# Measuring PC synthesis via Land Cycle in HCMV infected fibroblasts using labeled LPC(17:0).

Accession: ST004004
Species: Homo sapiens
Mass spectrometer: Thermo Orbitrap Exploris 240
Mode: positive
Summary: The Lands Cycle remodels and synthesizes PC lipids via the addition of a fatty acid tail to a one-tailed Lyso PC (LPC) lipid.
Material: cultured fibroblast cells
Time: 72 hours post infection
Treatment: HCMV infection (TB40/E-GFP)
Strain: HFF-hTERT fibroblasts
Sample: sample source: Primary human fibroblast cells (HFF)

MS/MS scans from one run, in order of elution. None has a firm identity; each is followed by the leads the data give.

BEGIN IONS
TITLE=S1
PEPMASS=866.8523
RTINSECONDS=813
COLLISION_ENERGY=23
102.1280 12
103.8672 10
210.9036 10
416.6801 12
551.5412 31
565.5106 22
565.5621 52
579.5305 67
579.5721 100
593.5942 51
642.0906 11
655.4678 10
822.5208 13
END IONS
Likely formula C55H108O5 ([M+NH4]+, ion C55H112NO5+).

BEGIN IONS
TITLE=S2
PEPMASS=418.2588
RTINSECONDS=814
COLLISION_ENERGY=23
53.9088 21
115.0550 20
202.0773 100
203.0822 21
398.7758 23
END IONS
Ion formula probably C24H36NO5+. This ion alone may not settle the call. Confidence 0.60.
Fragment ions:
202.0773 C16H10+•
115.0550 C9H7+

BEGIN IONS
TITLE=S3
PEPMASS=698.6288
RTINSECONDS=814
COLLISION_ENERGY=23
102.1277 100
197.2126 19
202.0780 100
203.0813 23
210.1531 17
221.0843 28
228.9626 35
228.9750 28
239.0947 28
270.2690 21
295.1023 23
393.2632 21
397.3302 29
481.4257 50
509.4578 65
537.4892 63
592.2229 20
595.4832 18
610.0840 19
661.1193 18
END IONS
The ion is C42H84NO6+.
